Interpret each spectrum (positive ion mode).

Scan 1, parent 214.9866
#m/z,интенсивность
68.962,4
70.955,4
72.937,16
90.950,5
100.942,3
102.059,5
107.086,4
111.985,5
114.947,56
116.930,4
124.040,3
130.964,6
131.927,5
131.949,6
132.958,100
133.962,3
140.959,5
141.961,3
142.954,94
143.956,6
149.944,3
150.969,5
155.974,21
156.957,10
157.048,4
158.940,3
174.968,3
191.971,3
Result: Likely inorganic or metal-containing ion. RT = 64 s

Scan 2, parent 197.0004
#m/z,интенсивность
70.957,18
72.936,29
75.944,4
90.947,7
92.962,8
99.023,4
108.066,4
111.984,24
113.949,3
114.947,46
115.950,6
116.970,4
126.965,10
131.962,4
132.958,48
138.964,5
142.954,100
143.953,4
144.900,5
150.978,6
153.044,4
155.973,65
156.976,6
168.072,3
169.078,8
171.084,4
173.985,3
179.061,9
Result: Likely inorganic or metal-containing ion. RT = 68 s

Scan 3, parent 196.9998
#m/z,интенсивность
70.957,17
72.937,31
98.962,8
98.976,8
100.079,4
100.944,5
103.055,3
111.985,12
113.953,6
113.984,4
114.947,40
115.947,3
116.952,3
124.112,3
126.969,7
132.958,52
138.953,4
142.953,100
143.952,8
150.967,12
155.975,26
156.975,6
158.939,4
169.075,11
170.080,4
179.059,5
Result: Likely inorganic or metal-containing ion. RT = 89 s

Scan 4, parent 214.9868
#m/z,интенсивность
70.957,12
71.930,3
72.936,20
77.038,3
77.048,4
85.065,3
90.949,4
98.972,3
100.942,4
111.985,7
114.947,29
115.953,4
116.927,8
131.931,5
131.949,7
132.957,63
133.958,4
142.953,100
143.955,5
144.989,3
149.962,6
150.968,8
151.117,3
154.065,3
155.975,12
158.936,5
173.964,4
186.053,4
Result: Likely inorganic or metal-containing ion. RT = 117 s

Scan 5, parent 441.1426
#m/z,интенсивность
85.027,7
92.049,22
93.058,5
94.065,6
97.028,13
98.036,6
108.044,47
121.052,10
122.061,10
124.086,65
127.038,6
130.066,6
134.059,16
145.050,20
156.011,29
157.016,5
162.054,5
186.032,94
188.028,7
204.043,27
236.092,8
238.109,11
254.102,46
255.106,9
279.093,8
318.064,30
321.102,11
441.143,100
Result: Likely Cc1cc(C)nc(NS(=O)(=O)c2ccc(NC3OC(CO)C(O)C(O)C3O)cc2)n1 (C18H24N4O7S, [M+H]+). Class: Benzene and substituted derivatives. RT = 123 s.
Assigned peaks: 85.027 C4H5O2+; 92.049 C6H6N+; 94.065 C6H8N+; 97.028 C5H5O2+; 108.044 C6H6NO+; 122.061 C7H8NO+; 124.086 C6H10N3+ from *Nc1nc(C)cc(C)n1; 127.038 C6H7O3+; 130.066 C9H8N+; 134.059 C8H8NO+; 156.011 C6H6NO2S+; 162.054 C9H8NO2+; 188.028 C9H6N3S+; 236.092 C12H14NO4+; 254.102 C12H16NO5+ from *c1ccc(NC2OC(CO)C(O)C(O)C2O)cc1; 318.064 C12H16NO7S+ from *S(=O)(=O)c1ccc(NC2OC(CO)C(O)C(O)C2O)cc1; 321.102 C14H17N4O3S+; 441.143 C18H25N4O7S+ (precursor)
Ranked candidates for C18H24N4O7S [M+H]+: Cc1cc(C)nc(NS(=O)(=O)c2ccc(NC3OC(CO)C(O)C(O)C3O)cc2)n1 (77%); something else (23%)

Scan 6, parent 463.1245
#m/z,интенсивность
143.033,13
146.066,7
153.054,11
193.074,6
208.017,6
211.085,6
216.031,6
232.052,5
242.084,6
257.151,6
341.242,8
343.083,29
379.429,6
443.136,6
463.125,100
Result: Likely Cc1cc(C)nc(NS(=O)(=O)c2ccc(NC3OC(CO)C(O)C(O)C3O)cc2)n1 (C18H24N4O7S, [M+Na]+). Class: Benzene and substituted derivatives. Another ion of the same compound would help confirm this. RT = 127 s.
Assigned peaks: 153.054 C8H9O3+; 242.084 C11H16NO3S+; 463.125 C18H24N4NaO7S+ (precursor)

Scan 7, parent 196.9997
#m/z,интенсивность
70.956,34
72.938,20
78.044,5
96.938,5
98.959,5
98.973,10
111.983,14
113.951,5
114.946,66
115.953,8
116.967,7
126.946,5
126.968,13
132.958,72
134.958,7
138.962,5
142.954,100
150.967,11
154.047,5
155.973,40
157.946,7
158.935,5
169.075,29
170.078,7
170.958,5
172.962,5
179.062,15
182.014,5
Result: Likely inorganic or metal-containing ion. RT = 129 s

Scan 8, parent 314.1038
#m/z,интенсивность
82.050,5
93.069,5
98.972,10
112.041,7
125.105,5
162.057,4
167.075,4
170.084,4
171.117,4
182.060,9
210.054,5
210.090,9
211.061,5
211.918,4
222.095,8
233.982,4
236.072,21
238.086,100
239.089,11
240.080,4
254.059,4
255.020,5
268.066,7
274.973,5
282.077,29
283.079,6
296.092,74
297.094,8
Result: Best ion formula, uncertain: C17H16NO5+. This scan alone may not settle the call. RT = 144 s.
Assigned peaks: 93.069 C7H9+; 182.060 C12H8NO+; 210.054 C13H8NO2+; 210.090 C14H12NO+; 211.061 C10H11O5+; 238.086 C15H12NO2+; 282.077 C16H12NO4+; 296.092 C17H14NO4+

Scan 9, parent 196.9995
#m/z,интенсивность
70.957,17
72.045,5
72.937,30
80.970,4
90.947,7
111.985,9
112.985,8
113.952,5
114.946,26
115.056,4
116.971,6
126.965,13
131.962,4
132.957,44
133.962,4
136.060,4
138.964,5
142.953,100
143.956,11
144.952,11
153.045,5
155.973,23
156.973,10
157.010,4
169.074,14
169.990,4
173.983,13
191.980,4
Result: Likely inorganic or metal-containing ion. RT = 152 s

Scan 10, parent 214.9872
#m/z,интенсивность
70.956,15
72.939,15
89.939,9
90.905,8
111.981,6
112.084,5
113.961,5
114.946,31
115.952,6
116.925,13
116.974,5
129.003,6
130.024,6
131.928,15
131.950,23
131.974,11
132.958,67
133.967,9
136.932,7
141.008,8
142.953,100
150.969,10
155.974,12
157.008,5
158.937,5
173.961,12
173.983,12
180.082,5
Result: Likely inorganic or metal-containing ion. RT = 156 s

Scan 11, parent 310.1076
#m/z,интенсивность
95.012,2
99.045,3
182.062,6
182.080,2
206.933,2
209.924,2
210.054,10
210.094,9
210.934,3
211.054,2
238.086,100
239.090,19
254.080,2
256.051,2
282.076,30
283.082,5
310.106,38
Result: Best ion formula, uncertain: C18H16NO4+. RT = 159 s.
Assigned peaks: 210.054 C13H8NO2+; 238.086 C15H12NO2+; 282.076 C16H12NO4+; 310.106 C18H16NO4+ (precursor)

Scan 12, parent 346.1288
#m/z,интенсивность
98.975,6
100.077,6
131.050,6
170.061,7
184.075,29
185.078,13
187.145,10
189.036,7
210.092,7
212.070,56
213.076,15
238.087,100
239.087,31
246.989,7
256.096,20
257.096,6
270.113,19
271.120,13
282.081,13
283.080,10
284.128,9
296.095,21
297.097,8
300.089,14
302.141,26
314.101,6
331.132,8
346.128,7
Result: Best ion formula, uncertain: C18H20NO6+. RT = 163 s.
Assigned peaks: 131.050 C9H7O+; 184.075 C12H10NO+; 210.092 C14H12NO+; 212.070 C13H10NO2+; 238.087 C15H12NO2+; 256.096 C15H14NO3+; 270.113 C16H16NO3+; 284.128 C17H18NO3+; 314.101 C17H16NO5+; 346.128 C18H20NO6+ (precursor)
Ranked candidates for C18H19NO6 [M+H]+: COCCN1C(=O)C(=Cc2ccc(C(=O)O)cc2)C(C(=O)OC)=C1C (14%); something else (86%)

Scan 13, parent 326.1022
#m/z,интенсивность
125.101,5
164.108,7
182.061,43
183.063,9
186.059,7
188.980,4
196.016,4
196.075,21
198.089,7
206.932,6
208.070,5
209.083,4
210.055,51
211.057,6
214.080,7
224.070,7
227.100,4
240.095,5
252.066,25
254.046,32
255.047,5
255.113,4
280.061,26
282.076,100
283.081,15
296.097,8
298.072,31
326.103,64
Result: Ion formula C18H16NO5+; adduct and structure open. This scan alone may not settle the call. RT = 169 s.
Assigned peaks: 182.061 C12H8NO+; 196.075 C13H10NO+; 210.055 C13H8NO2+; 224.070 C14H10NO2+; 252.066 C15H10NO3+; 254.046 C14H8NO4+; 280.061 C16H10NO4+; 282.076 C16H12NO4+; 298.072 C16H12NO5+; 326.103 C18H16NO5+ (precursor)

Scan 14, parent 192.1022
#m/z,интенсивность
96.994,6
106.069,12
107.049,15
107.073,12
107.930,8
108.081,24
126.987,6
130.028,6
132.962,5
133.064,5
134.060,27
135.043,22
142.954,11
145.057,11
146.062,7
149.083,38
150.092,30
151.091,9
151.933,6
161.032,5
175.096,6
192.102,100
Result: Ion formula C11H14NO2+; adduct and structure open. This scan alone may not settle the call. RT = 186 s.
Assigned peaks: 107.049 C7H7O+; 108.081 C7H10N+; 133.064 C9H9O+; 134.060 C8H8NO+; 135.043 C8H7O2+; 192.102 C11H14NO2+ (precursor)

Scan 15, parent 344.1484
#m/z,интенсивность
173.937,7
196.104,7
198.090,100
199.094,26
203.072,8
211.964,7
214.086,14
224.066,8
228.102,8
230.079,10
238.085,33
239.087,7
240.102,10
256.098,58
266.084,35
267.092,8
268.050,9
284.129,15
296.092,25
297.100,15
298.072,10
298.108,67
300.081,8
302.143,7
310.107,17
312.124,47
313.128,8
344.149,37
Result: Ion C19H22NO5+, likely [M+H]+ of C19H21NO5; structure open. RT = 193 s.
Assigned peaks: 198.090 C13H12NO+; 214.086 C13H12NO2+; 228.102 C14H14NO2+; 230.079 C13H12NO3+; 238.085 C15H12NO2+; 240.102 C15H14NO2+; 256.098 C15H14NO3+; 284.129 C17H18NO3+; 296.092 C17H14NO4+; 298.108 C17H16NO4+; 310.107 C18H16NO4+; 312.124 C18H18NO4+; 344.149 C19H22NO5+ (precursor)

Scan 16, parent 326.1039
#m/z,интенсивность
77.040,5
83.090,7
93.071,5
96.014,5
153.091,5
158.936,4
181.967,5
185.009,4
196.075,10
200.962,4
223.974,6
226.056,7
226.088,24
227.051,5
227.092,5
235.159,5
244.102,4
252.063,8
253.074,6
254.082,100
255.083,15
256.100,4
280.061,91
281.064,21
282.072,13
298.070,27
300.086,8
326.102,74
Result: Best ion formula, uncertain: C18H16NO5+. This scan alone may not settle the call. RT = 223 s.
Assigned peaks: 77.040 C6H5+; 196.075 C13H10NO+; 252.063 C15H10NO3+; 254.082 C15H12NO3+; 280.061 C16H10NO4+; 298.070 C16H12NO5+; 300.086 C16H14NO5+; 326.102 C18H16NO5+ (precursor)

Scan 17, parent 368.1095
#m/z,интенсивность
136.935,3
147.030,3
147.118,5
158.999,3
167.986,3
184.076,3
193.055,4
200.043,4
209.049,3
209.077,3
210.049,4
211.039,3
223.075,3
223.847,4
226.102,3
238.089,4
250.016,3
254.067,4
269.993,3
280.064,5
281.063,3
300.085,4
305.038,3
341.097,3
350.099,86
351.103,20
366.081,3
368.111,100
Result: Best ion formula, uncertain: C18H19NNaO6+. RT = 233 s.
Assigned peaks: 254.067 C11H12NO6+; 350.099 C18H17NNaO5+; 368.111 C18H19NNaO6+ (precursor)

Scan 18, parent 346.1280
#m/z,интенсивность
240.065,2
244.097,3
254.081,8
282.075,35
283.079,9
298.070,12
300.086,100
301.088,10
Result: Ion C18H20NO6+, likely [M+H]+ of C18H19NO6; structure open. RT = 233 s.
Assigned peaks: 254.081 C15H12NO3+; 282.075 C16H12NO4+; 298.070 C16H12NO5+; 300.086 C16H14NO5+

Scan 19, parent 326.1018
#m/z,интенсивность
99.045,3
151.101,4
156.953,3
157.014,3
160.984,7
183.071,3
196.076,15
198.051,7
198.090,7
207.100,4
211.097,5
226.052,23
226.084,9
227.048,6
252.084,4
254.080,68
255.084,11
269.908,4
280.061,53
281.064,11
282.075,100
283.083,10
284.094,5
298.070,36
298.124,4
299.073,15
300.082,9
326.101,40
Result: Best ion formula, uncertain: C18H16NO5+. RT = 268 s.
Assigned peaks: 196.076 C13H10NO+; 198.090 C13H12NO+; 254.080 C15H12NO3+; 280.061 C16H10NO4+; 282.075 C16H12NO4+; 298.070 C16H12NO5+; 326.101 C18H16NO5+ (precursor)

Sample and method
Instrument: impact
Run details: time: 72 h; medium: SCFM1 artificial sputum medium; setting: static 24-well plate, 37 C; run type: medium control
Dataset: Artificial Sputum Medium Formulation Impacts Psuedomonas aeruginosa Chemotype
Tags: artificial sputum medium, ASM, Biofilm
